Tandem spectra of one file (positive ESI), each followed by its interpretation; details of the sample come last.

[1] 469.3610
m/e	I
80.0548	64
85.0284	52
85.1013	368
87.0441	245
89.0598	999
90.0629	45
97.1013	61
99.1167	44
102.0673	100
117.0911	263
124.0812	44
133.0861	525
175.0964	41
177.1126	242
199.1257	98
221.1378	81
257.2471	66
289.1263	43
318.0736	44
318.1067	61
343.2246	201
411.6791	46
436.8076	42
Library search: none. No confident formula. Fragments with one fitting formula: 133.0861 C6H13O3+, 117.0911 C6H13O2+, 97.1013 C7H13+, 89.0598 C4H9O2+, 87.0441 C4H7O2+, 85.1013 C6H13+, 85.0284 C4H5O2+.

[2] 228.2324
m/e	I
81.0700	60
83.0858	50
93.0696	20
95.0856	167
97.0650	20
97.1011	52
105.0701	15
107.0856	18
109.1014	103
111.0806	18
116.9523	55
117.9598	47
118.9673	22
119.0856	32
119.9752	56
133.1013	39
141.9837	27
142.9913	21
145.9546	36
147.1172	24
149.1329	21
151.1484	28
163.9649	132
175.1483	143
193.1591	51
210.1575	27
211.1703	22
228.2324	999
Composition C14H30NO+; not identified further.

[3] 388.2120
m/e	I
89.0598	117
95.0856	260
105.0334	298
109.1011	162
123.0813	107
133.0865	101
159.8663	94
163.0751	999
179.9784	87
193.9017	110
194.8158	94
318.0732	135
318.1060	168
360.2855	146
Tentative composition C22H30NO5+. Confidence 0.87.
Peak assignments: 95.0856 C7H11+; 105.0334 C7H5O+; 109.1011 C8H13+; 123.0813 C8H11O+; 163.0751 C10H11O2+

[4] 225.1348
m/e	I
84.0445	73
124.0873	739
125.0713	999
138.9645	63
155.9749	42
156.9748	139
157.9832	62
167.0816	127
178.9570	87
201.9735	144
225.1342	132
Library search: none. Tentative formulas, best first: C10H17N4O2+ (48% of fragment height). Fragments with one fitting formula: 167.0816 C8H11N2O2+, 125.0713 C6H9N2O+, 124.0873 C6H10N3+, 84.0445 C4H6NO+.

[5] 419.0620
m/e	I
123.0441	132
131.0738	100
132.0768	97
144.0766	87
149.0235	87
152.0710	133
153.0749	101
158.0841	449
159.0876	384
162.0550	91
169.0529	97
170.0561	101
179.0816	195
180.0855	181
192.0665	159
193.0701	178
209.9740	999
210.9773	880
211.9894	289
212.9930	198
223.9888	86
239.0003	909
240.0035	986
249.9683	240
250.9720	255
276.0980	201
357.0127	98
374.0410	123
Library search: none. Tentative formulas, best first: C12H15N6O9S+ (92% of fragment height). Losses from the precursor: CH3NO to 374.0410. Fragments with one fitting formula: 170.0561 C6H8N3O3+, 152.0710 C8H10NO2+, 144.0766 C5H10N3O2+, 123.0441 C7H7O2+.

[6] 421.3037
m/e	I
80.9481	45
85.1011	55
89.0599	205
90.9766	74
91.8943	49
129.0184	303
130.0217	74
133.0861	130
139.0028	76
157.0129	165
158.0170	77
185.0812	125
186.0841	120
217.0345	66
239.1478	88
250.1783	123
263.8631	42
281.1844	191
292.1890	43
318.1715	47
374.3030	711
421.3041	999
Tentative composition C22H42N2NaO4+. This ion alone may not settle the call. Confidence 0.71.
Peak assignments: 85.1011 C6H13+; 129.0184 C5H5O4+; 185.0812 C9H13O4+; 250.1783 C13H25NNaO2+; 281.1844 C13H26N2NaO3+; 292.1890 C15H27NNaO3+; 421.3041 precursor

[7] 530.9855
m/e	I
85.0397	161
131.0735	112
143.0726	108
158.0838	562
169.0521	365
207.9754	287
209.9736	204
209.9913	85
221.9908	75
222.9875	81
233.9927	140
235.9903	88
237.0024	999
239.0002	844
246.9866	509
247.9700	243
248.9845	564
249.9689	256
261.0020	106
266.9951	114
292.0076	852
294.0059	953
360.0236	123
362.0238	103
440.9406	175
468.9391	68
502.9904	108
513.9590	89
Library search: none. No confident formula. Losses from the precursor: CO to 502.9904. Fragments with one fitting formula: 85.0397 C3H5N2O+.

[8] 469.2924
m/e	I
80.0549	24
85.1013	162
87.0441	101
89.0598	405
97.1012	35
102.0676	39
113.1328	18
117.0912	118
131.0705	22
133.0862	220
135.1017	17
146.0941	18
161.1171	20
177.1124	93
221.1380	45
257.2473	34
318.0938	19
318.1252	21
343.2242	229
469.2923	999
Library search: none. Tentative formulas, best first: C22H46O8P+ (91% of fragment height). If right, neutral C22H45O8P, [M+H]+. If C22H46O8P+: fragments: 343.2242 C15H36O6P+, 257.2473 C16H33O2+, 221.1380 C10H21O5+, 177.1124 C8H17O4+, 161.1171 C8H17O3+, 135.1017 C6H15O3+, 133.0862 C6H13O3+, 131.0705 C6H11O3+, 117.0912 C6H13O2+, 113.1328 C8H17+, 97.1012 C7H13+, 89.0598 C4H9O2+, 87.0441 C4H7O2+, 85.1013 C6H13+.

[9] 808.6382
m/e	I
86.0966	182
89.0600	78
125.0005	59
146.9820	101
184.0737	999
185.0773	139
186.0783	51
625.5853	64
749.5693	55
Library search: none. No confident formula. Fragments with one fitting formula: 89.0600 C4H9O2+, 86.0966 C5H12N+.

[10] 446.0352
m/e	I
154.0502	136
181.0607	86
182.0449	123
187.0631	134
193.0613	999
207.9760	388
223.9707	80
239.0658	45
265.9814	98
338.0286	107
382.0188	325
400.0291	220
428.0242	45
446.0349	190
Ion C19H17BrN3O5+, likely [M+H]+ of C19H16BrN3O5; structure open. Confidence 0.72.
Peak assignments: 154.0502 C7H8NO3+; 181.0607 C8H9N2O3+; 182.0449 C8H8NO4+; 187.0631 C11H9NO2+•; 193.0613 C9H9N2O3+; 207.9760 C9H7BrN+; 223.9707 C9H7BrNO+; 239.0658 C10H11N2O5+; 265.9814 C11H9BrNO2+; 338.0286 C17H13BrN3+; 382.0188 C18H13BrN3O2+ loss of CH2O2 + H2O; 400.0291 C18H15BrN3O3+ loss of CH2O2; 428.0242 C19H15BrN3O4+ loss of H2O; 446.0349 precursor

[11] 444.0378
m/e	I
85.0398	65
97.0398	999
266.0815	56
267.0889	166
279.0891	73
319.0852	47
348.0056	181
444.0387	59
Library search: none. Tentative formulas, best first: C12H18N3O11S2+ (97% of fragment height). Fragments with one fitting formula: 97.0398 C4H5N2O+, 85.0398 C3H5N2O+.

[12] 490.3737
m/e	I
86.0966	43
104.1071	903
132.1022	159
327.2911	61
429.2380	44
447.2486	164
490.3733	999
[M+H]+ of C26H51NO7; probably LDGCC 16:0, CCCCCCCCCCCCCCCC(=O)OCC(O)COC(OCC[N+](C)(C)C)C(=O)[O-] or a near isomer. Confidence 0.81.
Peak assignments: 86.0966 C5H12N+; 104.1071 C5H14NO+; 132.1022 C6H14NO2+; 490.3733 precursor
Possible structures for C26H51NO7 [M+H]+ (probability): LDGCC 16:0, CCCCCCCCCCCCCCCC(=O)OCC(O)COC(OCC[N+](C)(C)C)C(=O)[O-]: 81%; none of these: 19%

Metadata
Instrument: Q Exactive
Preparation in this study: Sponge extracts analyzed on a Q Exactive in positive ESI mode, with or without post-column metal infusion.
Run details: method: positive mode, no metal infusion; material: sponge extract
Data set: 06102022 QE pos-mode
